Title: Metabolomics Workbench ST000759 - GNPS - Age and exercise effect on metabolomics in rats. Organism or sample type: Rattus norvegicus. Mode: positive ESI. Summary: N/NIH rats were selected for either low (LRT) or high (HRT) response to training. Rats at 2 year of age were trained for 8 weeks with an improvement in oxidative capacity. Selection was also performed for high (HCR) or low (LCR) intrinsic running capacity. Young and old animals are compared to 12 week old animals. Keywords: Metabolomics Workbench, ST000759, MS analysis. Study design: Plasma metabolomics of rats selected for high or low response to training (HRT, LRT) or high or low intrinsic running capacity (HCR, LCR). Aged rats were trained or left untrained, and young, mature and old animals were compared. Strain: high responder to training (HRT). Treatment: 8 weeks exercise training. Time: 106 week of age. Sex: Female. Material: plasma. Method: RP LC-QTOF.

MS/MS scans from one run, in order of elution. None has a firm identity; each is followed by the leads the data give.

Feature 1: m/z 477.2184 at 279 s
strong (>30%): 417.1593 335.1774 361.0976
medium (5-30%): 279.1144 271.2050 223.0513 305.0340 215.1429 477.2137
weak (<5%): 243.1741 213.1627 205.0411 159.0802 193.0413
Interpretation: Candidate ion formulas, none certain: C29H34O4P+ 0.70; C31H29N2O3+ 0.08. The first would be C29H33O4P as [M+H]+. Assuming C29H34O4P+: fragment formulas: 417.1593 C26H26O3P+, 361.0976 C22H18O3P+, 305.0340 C18H10O3P+, 279.1144 C15H20O3P+, 271.2050 C19H27O+, 223.0513 C11H12O3P+, 215.1429 C15H19O+. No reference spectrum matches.

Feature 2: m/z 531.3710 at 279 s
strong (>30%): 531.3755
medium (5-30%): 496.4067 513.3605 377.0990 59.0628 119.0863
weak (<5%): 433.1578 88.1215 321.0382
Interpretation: Mass differences fit H2O to 513.3605. Low-mass fragments fit 119.0863 C9H11+. Formula: undetermined. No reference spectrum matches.

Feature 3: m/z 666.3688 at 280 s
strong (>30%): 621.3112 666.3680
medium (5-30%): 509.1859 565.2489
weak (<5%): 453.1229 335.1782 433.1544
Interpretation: Mass differences fit C2H7N to 621.3112. Candidate ion formulas, none certain: C31H56NO14+ 0.22. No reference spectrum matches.

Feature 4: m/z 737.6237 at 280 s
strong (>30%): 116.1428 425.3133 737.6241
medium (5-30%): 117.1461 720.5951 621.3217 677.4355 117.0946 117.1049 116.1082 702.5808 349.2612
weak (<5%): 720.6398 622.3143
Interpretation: Mass differences fit NH3 to 720.5951. Low-mass fragments fit 116.1428 C7H18N+. Formula: undetermined. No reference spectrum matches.

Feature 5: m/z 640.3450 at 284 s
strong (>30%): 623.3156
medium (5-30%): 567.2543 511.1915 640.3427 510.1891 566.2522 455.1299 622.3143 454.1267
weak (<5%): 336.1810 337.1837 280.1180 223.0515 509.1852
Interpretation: Mass differences fit NH3 to 623.3156. Formula: undetermined. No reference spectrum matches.

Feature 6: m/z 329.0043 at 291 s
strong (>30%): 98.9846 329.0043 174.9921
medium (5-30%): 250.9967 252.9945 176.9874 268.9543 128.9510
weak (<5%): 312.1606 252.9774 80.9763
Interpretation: Candidate ion formulas, none certain: C7H15KO10P+ 0.68. The first would be C7H15O10P as [M+K]+. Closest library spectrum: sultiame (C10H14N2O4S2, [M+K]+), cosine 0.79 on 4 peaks; too weak to name it.

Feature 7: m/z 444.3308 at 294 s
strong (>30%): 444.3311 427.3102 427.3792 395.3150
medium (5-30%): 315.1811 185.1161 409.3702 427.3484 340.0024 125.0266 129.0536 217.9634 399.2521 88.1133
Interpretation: Formula: undetermined. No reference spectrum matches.

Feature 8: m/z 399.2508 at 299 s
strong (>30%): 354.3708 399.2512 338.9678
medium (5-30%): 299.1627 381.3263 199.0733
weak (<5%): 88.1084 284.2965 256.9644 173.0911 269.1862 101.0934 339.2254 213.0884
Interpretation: Ion formula probably C18H40O7P+. Much of the strong signal is not assigned to this ion.

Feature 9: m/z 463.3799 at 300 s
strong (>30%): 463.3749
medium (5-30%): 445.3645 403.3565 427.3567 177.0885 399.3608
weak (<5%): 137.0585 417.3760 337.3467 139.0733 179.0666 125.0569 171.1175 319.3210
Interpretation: Ion formula probably C29H51O4+. Another ion of the same compound would help confirm this.
Peak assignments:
137.0585 C8H9O2+
171.1175 C13H15+
337.3467 C23H45O+
399.3608 C28H47O+ (loss of CH2O2 + H2O)
403.3565 C27H47O2+ (loss of C2H4O2)
427.3567 C29H47O2+ (loss of 2 H2O)
445.3645 C29H49O3+ (loss of H2O)
463.3749 C29H51O4+ (precursor)

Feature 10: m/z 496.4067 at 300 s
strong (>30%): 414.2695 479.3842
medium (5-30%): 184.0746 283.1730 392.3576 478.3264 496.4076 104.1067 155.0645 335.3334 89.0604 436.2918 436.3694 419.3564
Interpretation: Low-mass fragments fit 104.1067 C5H14NO+, 89.0604 C4H9O2+. Formula: undetermined. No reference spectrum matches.

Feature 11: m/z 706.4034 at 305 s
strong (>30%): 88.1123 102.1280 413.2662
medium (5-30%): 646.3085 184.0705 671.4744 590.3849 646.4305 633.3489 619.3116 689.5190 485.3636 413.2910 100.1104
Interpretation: Low-mass fragments fit 102.1280 C6H16N+, 88.1123 C5H14N+. Formula: undetermined. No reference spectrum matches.

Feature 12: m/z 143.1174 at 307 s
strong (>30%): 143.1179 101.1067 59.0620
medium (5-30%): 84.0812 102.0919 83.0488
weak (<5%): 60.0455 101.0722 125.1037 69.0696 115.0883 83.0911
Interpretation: Ion C7H15N2O+, likely [M+H]+ of C7H14N2O; structure open.
Peak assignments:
60.0455 C2H6NO+ (loss of C5H9N)
83.0488 C5H7O+ (loss of C2H8N2)
84.0812 C5H10N+ (loss of C2H5NO)
101.1067 C5H13N2+ (loss of C2H2O)
102.0919 C5H12NO+ (loss of C2H3N)
143.1179 C7H15N2O+ (precursor)

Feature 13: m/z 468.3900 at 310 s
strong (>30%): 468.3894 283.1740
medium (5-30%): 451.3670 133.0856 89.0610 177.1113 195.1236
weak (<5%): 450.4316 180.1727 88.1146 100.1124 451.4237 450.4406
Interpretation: Tentatively Hexaethylene glycol monododecyl ether, CCCCCCCCCCCCOCCOCCOCCOCCOCCOCCO or a related isomer (C24H50O7, [M+NH4]+). Class: Organooxygen compounds.
Peak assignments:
195.1236 C8H19O5+
283.1740 C12H27O7+
468.3894 C24H54NO7+ (precursor)
Candidates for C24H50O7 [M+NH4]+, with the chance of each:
Hexaethylene glycol monododecyl ether, CCCCCCCCCCCCOCCOCCOCCOCCOCCOCCO (0.27)
CCCCCCCCCCC(C)OCCOCCOCCOCCOCCOCCO (in silico) (0.04)
CCCCCCCC(CCCC)OCCOCCOCCOCCOCCOCCO (0.03)
not listed (0.66)

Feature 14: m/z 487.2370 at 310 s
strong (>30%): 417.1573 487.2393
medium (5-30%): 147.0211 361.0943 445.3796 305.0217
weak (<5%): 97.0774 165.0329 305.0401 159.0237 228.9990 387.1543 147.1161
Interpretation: Ion C24H41O6P2+, likely [M+H]+ of C24H40O6P2; structure open.
Peak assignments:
147.0211 C5H8O3P+
361.0943 C15H23O6P2+
417.1573 C19H31O6P2+ (loss of C5H10)
487.2393 C24H41O6P2+ (precursor)
Candidates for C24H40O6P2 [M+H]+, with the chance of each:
CC(C)(C)COP1OCC2(CO1)COP(Oc1ccc(C(C)(C)C)cc1C(C)(C)C)OC2 (in silico) (0.20)
not listed (0.80)

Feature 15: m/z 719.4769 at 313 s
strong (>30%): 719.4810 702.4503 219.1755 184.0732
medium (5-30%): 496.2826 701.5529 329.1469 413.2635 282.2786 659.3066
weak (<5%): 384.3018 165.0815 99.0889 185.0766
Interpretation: Mass differences fit NH3 to 702.4503. Candidate ion formulas, none certain: C40H68N2O7P+ 0.09. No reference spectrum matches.
